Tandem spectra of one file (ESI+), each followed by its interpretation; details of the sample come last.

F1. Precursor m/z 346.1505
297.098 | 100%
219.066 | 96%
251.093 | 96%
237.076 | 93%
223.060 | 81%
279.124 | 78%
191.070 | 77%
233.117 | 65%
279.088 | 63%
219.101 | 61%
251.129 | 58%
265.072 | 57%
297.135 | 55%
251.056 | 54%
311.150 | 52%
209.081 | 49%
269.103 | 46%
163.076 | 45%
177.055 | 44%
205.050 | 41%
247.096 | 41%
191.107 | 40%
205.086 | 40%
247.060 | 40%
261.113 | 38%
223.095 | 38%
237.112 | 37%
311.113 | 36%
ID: Likely metal adduct ion. Retention time: 240 s.

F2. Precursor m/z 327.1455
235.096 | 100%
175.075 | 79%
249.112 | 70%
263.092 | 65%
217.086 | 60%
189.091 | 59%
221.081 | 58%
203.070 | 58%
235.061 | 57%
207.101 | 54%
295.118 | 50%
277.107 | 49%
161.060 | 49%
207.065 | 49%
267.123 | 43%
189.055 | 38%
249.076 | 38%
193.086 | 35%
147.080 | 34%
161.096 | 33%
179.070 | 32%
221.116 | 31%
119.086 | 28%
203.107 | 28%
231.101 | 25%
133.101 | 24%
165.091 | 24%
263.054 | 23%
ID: Reads as calcium adduct ion (CaC13H28O5Na+). Retention time: 249 s.

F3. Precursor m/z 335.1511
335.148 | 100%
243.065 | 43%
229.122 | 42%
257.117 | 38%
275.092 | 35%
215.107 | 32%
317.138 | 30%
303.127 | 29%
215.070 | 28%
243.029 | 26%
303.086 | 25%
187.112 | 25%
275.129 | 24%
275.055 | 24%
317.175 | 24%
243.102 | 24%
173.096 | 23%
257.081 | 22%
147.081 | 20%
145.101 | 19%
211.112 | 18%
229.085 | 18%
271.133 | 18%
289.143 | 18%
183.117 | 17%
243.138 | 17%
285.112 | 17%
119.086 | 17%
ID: Ion formula C18H23O6+; adduct and structure open. Retention time: 248 s.
Annotated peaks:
- 119.086 C9H11+
- 145.101 C11H13+
- 147.081 C10H11O+
- 173.096 C12H13O+
- 183.117 C14H15+
- 187.112 C13H15O+
- 211.112 C15H15O+
- 215.070 C13H11O3+
- 215.107 C14H15O2+
- 229.085 C14H13O3+
- 229.122 C15H17O2+
- 243.102 C15H15O3+ (loss of C3H8O3)
- 243.138 C16H19O2+ (loss of C2H4O4)
- 257.081 C15H13O4+ (loss of C3H10O2)
- 257.117 C16H17O3+ (loss of C2H6O3)
- 271.133 C17H19O3+ (loss of CH2O2 + H2O)
- 275.092 C15H15O5+ (loss of C3H8O)
- 275.129 C16H19O4+ (loss of C2H4O2)
- 285.112 C17H17O4+ (loss of CH6O2)
- 289.143 C17H21O4+ (loss of CH2O2)
- 317.138 C18H21O5+ (loss of H2O)
- 335.148 precursor

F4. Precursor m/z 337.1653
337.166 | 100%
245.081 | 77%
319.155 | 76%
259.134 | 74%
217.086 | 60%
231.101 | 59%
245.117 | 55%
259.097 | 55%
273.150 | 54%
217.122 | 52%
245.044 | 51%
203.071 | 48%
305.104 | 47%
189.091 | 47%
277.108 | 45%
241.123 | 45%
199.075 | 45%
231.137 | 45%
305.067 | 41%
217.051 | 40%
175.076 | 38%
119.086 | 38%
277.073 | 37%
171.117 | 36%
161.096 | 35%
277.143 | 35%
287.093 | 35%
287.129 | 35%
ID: Ion formula C18H25O6+; adduct and structure open. Retention time: 244 s.
Annotated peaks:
- 119.086 C9H11+
- 161.096 C11H13O+
- 171.117 C13H15+
- 175.076 C11H11O2+
- 189.091 C12H13O2+
- 203.071 C12H11O3+
- 217.086 C13H13O3+
- 217.122 C14H17O2+
- 231.101 C14H15O3+
- 231.137 C15H19O2+
- 241.123 C16H17O2+ (loss of C2H8O4)
- 245.117 C15H17O3+ (loss of C3H8O3)
- 259.097 C15H15O4+ (loss of C3H10O2)
- 259.134 C16H19O3+ (loss of C2H6O3)
- 273.150 C17H21O3+ (loss of CH2O2 + H2O)
- 277.108 C15H17O5+ (loss of C3H8O)
- 287.129 C17H19O4+ (loss of CH6O2)
- 319.155 C18H23O5+ (loss of H2O)
- 337.166 precursor

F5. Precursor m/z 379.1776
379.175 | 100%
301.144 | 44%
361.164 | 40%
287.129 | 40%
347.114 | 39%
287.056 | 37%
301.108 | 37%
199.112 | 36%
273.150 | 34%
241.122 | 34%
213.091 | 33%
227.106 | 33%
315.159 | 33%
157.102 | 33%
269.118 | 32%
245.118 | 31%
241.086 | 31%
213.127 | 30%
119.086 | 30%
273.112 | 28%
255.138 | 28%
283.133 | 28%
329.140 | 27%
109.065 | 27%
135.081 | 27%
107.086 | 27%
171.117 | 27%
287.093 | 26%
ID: Likely formula C20H26O7 ([M+H]+, ion C20H27O7+). This scan alone may not settle the call. Retention time: 244 s.
Annotated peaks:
- 107.086 C8H11+
- 109.065 C7H9O+
- 119.086 C9H11+
- 135.081 C9H11O+
- 157.102 C12H13+
- 171.117 C13H15+
- 199.112 C14H15O+
- 213.091 C14H13O2+
- 213.127 C15H17O+
- 227.106 C15H15O2+
- 241.122 C16H17O2+
- 245.118 C15H17O3+
- 255.138 C17H19O2+
- 269.118 C17H17O3+
- 273.112 C16H17O4+
- 273.150 C17H21O3+
- 283.133 C18H19O3+ (loss of C2H8O4)
- 287.129 C17H19O4+ (loss of C3H8O3)
- 301.108 C17H17O5+ (loss of C3H10O2)
- 301.144 C18H21O4+ (loss of C2H6O3)
- 315.159 C19H23O4+ (loss of CH2O2 + H2O)
- 329.140 C19H21O5+ (loss of CH6O2)
- 361.164 C20H25O6+ (loss of H2O)
- 379.175 precursor

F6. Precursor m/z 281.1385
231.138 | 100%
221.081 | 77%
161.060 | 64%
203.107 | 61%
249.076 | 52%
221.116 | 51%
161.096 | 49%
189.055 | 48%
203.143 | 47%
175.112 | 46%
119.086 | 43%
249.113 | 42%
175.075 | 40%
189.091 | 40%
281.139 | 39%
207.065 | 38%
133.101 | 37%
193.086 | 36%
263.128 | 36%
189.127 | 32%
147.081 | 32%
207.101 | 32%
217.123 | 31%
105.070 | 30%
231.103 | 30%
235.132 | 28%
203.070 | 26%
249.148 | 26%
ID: Ion formula C15H21O5+; adduct and structure open. Retention time: 246 s.
Annotated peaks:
- 105.070 C8H9+
- 119.086 C9H11+
- 133.101 C10H13+
- 147.081 C10H11O+
- 161.060 C10H9O2+
- 161.096 C11H13O+
- 175.075 C11H11O2+
- 175.112 C12H15O+
- 189.091 C12H13O2+ (loss of C3H8O3)
- 189.127 C13H17O+ (loss of C2H4O4)
- 193.086 C11H13O3+ (loss of C4H8O2)
- 203.070 C12H11O3+ (loss of C3H10O2)
- 203.107 C13H15O2+ (loss of C2H6O3)
- 203.143 C14H19O+ (loss of CH2O4)
- 207.065 C11H11O4+ (loss of C4H10O)
- 207.101 C12H15O3+ (loss of C3H6O2)
- 217.123 C14H17O2+ (loss of CH2O2 + H2O)
- 221.081 C12H13O4+ (loss of C3H8O)
- 231.103 C14H15O3+ (loss of CH6O2)
- 235.132 C14H19O3+ (loss of CH2O2)
- 249.113 C14H17O4+ (loss of CH4O)
- 263.128 C15H19O4+ (loss of H2O)
- 281.139 precursor

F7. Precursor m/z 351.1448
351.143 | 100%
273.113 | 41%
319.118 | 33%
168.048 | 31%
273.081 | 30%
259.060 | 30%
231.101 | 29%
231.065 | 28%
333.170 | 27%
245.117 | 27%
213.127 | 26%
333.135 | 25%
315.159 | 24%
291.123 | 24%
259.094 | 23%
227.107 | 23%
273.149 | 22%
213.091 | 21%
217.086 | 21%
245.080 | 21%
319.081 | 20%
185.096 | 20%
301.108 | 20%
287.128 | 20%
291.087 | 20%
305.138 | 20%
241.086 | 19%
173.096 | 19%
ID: Likely formula C18H22O7 ([M+H]+, ion C18H23O7+). This scan alone may not settle the call. Retention time: 233 s.
Annotated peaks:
- 173.096 C12H13O+
- 185.096 C13H13O+
- 213.091 C14H13O2+
- 217.086 C13H13O3+
- 227.107 C15H15O2+
- 231.065 C13H11O4+
- 231.101 C14H15O3+
- 241.086 C15H13O3+
- 245.117 C15H17O3+
- 273.113 C16H17O4+ (loss of C2H6O3)
- 273.149 C17H21O3+ (loss of CH2O4)
- 287.128 C17H19O4+ (loss of CH2O2 + H2O)
- 291.087 C15H15O6+ (loss of C3H8O)
- 291.123 C16H19O5+ (loss of C2H4O2)
- 301.108 C17H17O5+ (loss of CH6O2)
- 305.138 C17H21O5+ (loss of CH2O2)
- 319.118 C17H19O6+ (loss of CH4O)
- 333.135 C18H21O6+ (loss of H2O)
- 351.143 precursor

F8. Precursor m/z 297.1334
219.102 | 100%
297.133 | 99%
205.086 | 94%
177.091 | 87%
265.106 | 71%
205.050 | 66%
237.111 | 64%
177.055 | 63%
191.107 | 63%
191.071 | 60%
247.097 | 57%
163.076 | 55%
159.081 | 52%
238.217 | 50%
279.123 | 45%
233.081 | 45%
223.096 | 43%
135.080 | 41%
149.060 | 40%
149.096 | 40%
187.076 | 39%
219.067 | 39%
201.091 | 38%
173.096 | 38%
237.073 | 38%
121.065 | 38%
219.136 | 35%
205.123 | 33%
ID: Likely formula C15H20O6 ([M+H]+, ion C15H21O6+). Retention time: 240 s.
Annotated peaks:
- 121.065 C8H9O+
- 135.080 C9H11O+
- 149.060 C9H9O2+
- 149.096 C10H13O+
- 159.081 C11H11O+
- 163.076 C10H11O2+
- 173.096 C12H13O+
- 177.055 C10H9O3+
- 177.091 C11H13O2+
- 187.076 C12H11O2+
- 191.071 C11H11O3+
- 191.107 C12H15O2+
- 201.091 C13H13O2+ (loss of C2H8O4)
- 205.086 C12H13O3+ (loss of C3H8O3)
- 205.123 C13H17O2+ (loss of C2H4O4)
- 219.067 C12H11O4+ (loss of C3H10O2)
- 219.102 C13H15O3+ (loss of C2H6O3)
- 223.096 C12H15O4+ (loss of C3H6O2)
- 233.081 C13H13O4+ (loss of C2H8O2)
- 247.097 C14H15O4+ (loss of CH6O2)
- 279.123 C15H19O5+ (loss of H2O)
- 297.133 precursor

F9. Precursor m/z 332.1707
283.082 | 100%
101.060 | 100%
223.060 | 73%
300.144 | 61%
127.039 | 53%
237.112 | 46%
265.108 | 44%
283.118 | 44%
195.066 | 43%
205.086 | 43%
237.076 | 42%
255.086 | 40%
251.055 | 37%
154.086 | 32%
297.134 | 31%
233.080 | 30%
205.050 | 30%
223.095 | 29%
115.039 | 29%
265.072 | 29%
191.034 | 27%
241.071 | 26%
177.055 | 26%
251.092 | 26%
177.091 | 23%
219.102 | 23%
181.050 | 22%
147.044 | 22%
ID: Ion formula C15H26NO7+; adduct and structure open. Retention time: 237 s.
Annotated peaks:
- 101.060 C5H9O2+
- 115.039 C5H7O3+
- 127.039 C6H7O3+
- 147.044 C9H7O2+
- 154.086 C8H12NO2+
- 177.055 C10H9O3+
- 177.091 C11H13O2+
- 181.050 C9H9O4+
- 205.086 C12H13O3+
- 219.102 C13H15O3+
- 233.080 C13H13O4+ (loss of C2H13NO3)
- 237.076 C12H13O5+ (loss of C3H13NO2)
- 237.112 C13H17O4+ (loss of C2H9NO3)
- 251.092 C13H15O5+ (loss of C2H11NO2)
- 255.086 C12H15O6+ (loss of C3H11NO)
- 265.108 C14H17O5+ (loss of CH9NO2)
- 283.118 C14H19O6+ (loss of CH7NO)
- 297.134 C15H21O6+ (loss of H2O + NH3)
- 300.144 C14H22NO6+ (loss of CH4O)

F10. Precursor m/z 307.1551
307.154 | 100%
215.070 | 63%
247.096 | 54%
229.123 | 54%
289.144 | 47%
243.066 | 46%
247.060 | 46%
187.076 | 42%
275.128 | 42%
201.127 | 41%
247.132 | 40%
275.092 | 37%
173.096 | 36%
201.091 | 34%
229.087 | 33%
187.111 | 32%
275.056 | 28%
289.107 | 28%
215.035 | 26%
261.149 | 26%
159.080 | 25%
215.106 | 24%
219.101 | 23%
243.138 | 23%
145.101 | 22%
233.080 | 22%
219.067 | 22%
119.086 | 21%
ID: Ion formula C17H23O5+; adduct and structure open. Retention time: 248 s.
Annotated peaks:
- 119.086 C9H11+
- 145.101 C11H13+
- 159.080 C11H11O+
- 173.096 C12H13O+
- 187.076 C12H11O2+
- 187.111 C13H15O+
- 201.091 C13H13O2+
- 201.127 C14H17O+
- 215.106 C14H15O2+ (loss of C3H8O3)
- 219.067 C12H11O4+ (loss of C5H12O)
- 229.087 C14H13O3+ (loss of C3H10O2)
- 229.123 C15H17O2+ (loss of C2H6O3)
- 243.138 C16H19O2+ (loss of CH2O2 + H2O)
- 247.096 C14H15O4+ (loss of C3H8O)
- 261.149 C16H21O3+ (loss of CH2O2)
- 275.128 C16H19O4+ (loss of CH4O)
- 289.144 C17H21O4+ (loss of H2O)
- 307.154 precursor

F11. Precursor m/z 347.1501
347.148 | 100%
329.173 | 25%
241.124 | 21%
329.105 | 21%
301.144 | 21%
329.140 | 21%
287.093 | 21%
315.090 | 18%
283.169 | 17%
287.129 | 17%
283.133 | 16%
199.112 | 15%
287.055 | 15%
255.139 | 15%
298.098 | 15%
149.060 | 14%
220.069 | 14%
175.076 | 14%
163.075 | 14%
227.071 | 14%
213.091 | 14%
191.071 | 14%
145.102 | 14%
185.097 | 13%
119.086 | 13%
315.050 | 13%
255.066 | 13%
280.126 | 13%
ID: Tentative composition C19H23O6+. This scan alone may not settle the call. Retention time: 235 s.
Annotated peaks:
- 119.086 C9H11+
- 145.102 C11H13+
- 149.060 C9H9O2+
- 163.075 C10H11O2+
- 175.076 C11H11O2+
- 185.097 C13H13O+
- 191.071 C11H11O3+
- 199.112 C14H15O+
- 213.091 C14H13O2+
- 227.071 C14H11O3+
- 241.124 C16H17O2+
- 255.139 C17H19O2+ (loss of C2H4O4)
- 283.133 C18H19O3+ (loss of CH2O2 + H2O)
- 287.093 C16H15O5+ (loss of C3H8O)
- 287.129 C17H19O4+ (loss of C2H4O2)
- 301.144 C18H21O4+ (loss of CH2O2)
- 329.140 C19H21O5+ (loss of H2O)
- 347.148 precursor

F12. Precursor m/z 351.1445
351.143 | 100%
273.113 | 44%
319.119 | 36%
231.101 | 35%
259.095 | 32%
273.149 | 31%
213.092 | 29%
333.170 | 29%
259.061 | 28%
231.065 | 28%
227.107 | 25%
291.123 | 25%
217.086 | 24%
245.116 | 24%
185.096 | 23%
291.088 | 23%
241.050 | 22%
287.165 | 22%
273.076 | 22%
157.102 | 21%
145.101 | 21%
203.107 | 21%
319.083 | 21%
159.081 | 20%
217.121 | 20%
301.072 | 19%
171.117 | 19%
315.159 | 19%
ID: Likely formula C18H22O7 ([M+H]+, ion C18H23O7+). Retention time: 244 s.
Annotated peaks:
- 145.101 C11H13+
- 157.102 C12H13+
- 159.081 C11H11O+
- 171.117 C13H15+
- 185.096 C13H13O+
- 203.107 C13H15O2+
- 213.092 C14H13O2+
- 217.086 C13H13O3+
- 227.107 C15H15O2+
- 231.065 C13H11O4+
- 273.076 C15H13O5+ (loss of C3H10O2)
- 273.113 C16H17O4+ (loss of C2H6O3)
- 273.149 C17H21O3+ (loss of CH2O4)
- 291.088 C15H15O6+ (loss of C3H8O)
- 291.123 C16H19O5+ (loss of C2H4O2)
- 319.119 C17H19O6+ (loss of CH4O)
- 351.143 precursor

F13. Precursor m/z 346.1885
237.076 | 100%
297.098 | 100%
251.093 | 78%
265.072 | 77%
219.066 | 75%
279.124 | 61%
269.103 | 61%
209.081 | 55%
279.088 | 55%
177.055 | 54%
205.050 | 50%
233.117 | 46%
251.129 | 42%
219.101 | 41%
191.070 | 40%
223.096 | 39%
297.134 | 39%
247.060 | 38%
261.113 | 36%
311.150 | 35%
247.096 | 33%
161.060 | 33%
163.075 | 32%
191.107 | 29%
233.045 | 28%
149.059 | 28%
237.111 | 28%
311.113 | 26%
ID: Reads as calcium adduct ion (CaC13H33NO5Na+). Retention time: 243 s.

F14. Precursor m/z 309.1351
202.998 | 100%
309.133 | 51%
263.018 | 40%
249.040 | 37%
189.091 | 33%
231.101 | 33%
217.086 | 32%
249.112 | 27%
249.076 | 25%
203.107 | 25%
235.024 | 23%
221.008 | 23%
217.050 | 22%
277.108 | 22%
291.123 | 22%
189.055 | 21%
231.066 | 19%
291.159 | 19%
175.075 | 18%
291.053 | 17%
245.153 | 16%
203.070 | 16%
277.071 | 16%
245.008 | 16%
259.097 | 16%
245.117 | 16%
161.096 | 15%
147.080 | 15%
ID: Tentative composition C16H21O6+. This scan alone may not settle the call. Retention time: 233 s.
Annotated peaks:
- 147.080 C10H11O+
- 161.096 C11H13O+
- 175.075 C11H11O2+
- 189.055 C11H9O3+
- 189.091 C12H13O2+
- 203.070 C12H11O3+
- 203.107 C13H15O2+
- 217.086 C13H13O3+ (loss of C3H8O3)
- 231.066 C13H11O4+ (loss of C3H10O2)
- 231.101 C14H15O3+ (loss of C2H6O3)
- 245.117 C15H17O3+ (loss of CH2O2 + H2O)
- 249.076 C13H13O5+ (loss of C3H8O)
- 249.112 C14H17O4+ (loss of C2H4O2)
- 259.097 C15H15O4+ (loss of CH6O2)
- 277.108 C15H17O5+ (loss of CH4O)
- 291.123 C16H19O5+ (loss of H2O)
- 309.133 precursor

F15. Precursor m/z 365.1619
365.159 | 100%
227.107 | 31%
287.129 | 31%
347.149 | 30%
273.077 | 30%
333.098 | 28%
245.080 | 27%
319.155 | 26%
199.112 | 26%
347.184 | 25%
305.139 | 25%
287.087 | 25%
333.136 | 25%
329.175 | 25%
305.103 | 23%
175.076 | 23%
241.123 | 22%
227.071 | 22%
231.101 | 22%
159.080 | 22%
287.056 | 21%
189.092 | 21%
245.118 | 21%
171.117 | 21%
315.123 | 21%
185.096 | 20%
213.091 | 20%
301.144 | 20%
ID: Likely formula C19H24O7 ([M+H]+, ion C19H25O7+). Retention time: 240 s.
Annotated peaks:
- 159.080 C11H11O+
- 171.117 C13H15+
- 175.076 C11H11O2+
- 185.096 C13H13O+
- 189.092 C12H13O2+
- 199.112 C14H15O+
- 213.091 C14H13O2+
- 227.107 C15H15O2+
- 241.123 C16H17O2+
- 245.118 C15H17O3+
- 287.129 C17H19O4+ (loss of C2H6O3)
- 301.144 C18H21O4+ (loss of CH2O2 + H2O)
- 305.103 C16H17O6+ (loss of C3H8O)
- 305.139 C17H21O5+ (loss of C2H4O2)
- 315.123 C18H19O5+ (loss of CH6O2)
- 319.155 C18H23O5+ (loss of CH2O2)
- 333.136 C18H21O6+ (loss of CH4O)
- 347.149 C19H23O6+ (loss of H2O)
- 365.159 precursor

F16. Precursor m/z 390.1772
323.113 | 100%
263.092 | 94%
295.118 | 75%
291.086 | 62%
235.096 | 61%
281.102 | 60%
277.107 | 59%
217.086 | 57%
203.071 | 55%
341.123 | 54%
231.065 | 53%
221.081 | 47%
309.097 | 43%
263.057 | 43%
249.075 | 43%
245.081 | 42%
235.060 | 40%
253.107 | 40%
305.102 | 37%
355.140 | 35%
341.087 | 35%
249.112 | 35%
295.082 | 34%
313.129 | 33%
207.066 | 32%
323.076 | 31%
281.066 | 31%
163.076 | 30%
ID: Likely formula C17H24O9 ([M+NH4]+, ion C17H28NO9+). This scan alone may not settle the call. Retention time: 233 s.
Annotated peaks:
- 163.076 C10H11O2+
- 203.071 C12H11O3+
- 207.066 C11H11O4+
- 245.081 C14H13O4+
- 249.112 C14H17O4+
- 253.107 C13H17O5+
- 263.092 C14H15O5+
- 277.107 C15H17O5+
- 281.102 C14H17O6+
- 291.086 C15H15O6+ (loss of C2H13NO3)
- 295.082 C14H15O7+ (loss of C3H13NO2)
- 295.118 C15H19O6+ (loss of C2H9NO3)
- 305.102 C16H17O6+ (loss of CH11NO3)
- 309.097 C15H17O7+ (loss of C2H11NO2)
- 313.129 C15H21O7+ (loss of C2H7NO2)
- 323.113 C16H19O7+ (loss of CH9NO2)
- 341.123 C16H21O8+ (loss of CH7NO)
- 355.140 C17H23O8+ (loss of H2O + NH3)

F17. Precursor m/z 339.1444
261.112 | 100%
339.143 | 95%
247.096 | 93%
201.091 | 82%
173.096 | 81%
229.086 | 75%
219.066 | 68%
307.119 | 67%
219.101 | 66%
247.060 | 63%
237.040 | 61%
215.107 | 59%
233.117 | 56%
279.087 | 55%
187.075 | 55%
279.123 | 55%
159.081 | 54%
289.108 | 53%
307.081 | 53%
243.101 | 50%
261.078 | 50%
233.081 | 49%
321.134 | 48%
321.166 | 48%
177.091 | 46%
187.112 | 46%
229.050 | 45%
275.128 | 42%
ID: Likely formula C17H22O7 ([M+H]+, ion C17H23O7+). Retention time: 238 s.
Annotated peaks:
- 159.081 C11H11O+
- 173.096 C12H13O+
- 177.091 C11H13O2+
- 187.075 C12H11O2+
- 187.112 C13H15O+
- 201.091 C13H13O2+
- 215.107 C14H15O2+
- 219.066 C12H11O4+
- 219.101 C13H15O3+
- 229.086 C14H13O3+
- 233.081 C13H13O4+
- 237.040 C11H9O6+
- 243.101 C15H15O3+ (loss of C2H8O4)
- 247.096 C14H15O4+ (loss of C3H8O3)
- 261.078 C14H13O5+ (loss of C3H10O2)
- 261.112 C15H17O4+ (loss of C2H6O3)
- 275.128 C16H19O4+ (loss of CH2O2 + H2O)
- 279.087 C14H15O6+ (loss of C3H8O)
- 279.123 C15H19O5+ (loss of C2H4O2)
- 289.108 C16H17O5+ (loss of CH6O2)
- 307.119 C16H19O6+ (loss of CH4O)
- 321.134 C17H21O6+ (loss of H2O)
- 339.143 precursor

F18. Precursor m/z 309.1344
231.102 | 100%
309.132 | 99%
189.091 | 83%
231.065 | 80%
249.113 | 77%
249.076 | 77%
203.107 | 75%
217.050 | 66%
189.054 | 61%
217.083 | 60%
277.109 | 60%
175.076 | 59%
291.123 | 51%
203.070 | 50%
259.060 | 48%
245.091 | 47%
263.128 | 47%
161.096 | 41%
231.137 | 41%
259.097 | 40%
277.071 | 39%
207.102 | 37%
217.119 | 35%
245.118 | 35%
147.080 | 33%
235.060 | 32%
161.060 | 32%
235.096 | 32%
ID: Neutral losses: CH4O to 277.109. Tentative formulas, best first: C16H21O6+, score 0.70. The first would be C16H20O6 as [M+H]+. If C16H21O6+: main product ions: 291.123 C16H19O5+, 277.109 C15H17O5+, 263.128 C15H19O4+, 259.097 C15H15O4+, 249.113 C14H17O4+, 249.076 C13H13O5+, 245.118 C15H17O3+, 235.096 C13H15O4+, 235.060 C12H11O5+, 231.102 C14H15O3+, 231.065 C13H11O4+, 207.102 C12H15O3+, 203.107 C13H15O2+, 203.070 C12H11O3+, 189.091 C12H13O2+, 189.054 C11H9O3+, 175.076 C11H11O2+, 161.096 C11H13O+, 161.060 C10H9O2+, 147.080 C10H11O+. Retention time: 238 s.

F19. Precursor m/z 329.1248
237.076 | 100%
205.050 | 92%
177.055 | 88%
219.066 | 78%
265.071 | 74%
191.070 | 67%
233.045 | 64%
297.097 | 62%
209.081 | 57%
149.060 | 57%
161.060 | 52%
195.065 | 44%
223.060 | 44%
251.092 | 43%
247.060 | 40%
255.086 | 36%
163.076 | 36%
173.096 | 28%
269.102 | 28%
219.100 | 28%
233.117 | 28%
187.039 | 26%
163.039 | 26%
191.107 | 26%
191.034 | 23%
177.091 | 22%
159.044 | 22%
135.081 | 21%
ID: Likely formula C15H20O8 ([M+H]+, ion C15H21O8+). Retention time: 242 s.
Annotated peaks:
- 135.081 C9H11O+
- 149.060 C9H9O2+
- 159.044 C10H7O2+
- 161.060 C10H9O2+
- 163.039 C9H7O3+
- 163.076 C10H11O2+
- 173.096 C12H13O+
- 177.055 C10H9O3+
- 177.091 C11H13O2+
- 191.070 C11H11O3+
- 191.107 C12H15O2+
- 195.065 C10H11O4+
- 209.081 C11H13O4+
- 219.066 C12H11O4+
- 223.060 C11H11O5+
- 233.045 C12H9O5+ (loss of C3H12O3)
- 233.117 C14H17O3+ (loss of CH4O5)
- 237.076 C12H13O5+ (loss of C3H8O3)
- 247.060 C13H11O5+ (loss of C2H10O3)
- 251.092 C13H15O5+ (loss of C2H6O3)
- 265.071 C13H13O6+ (loss of C2H8O2)
- 269.102 C13H17O6+ (loss of C2H4O2)
- 297.097 C14H17O7+ (loss of CH4O)

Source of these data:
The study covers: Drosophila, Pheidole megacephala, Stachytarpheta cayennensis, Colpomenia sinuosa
Instrument: Q Exactive
Preparation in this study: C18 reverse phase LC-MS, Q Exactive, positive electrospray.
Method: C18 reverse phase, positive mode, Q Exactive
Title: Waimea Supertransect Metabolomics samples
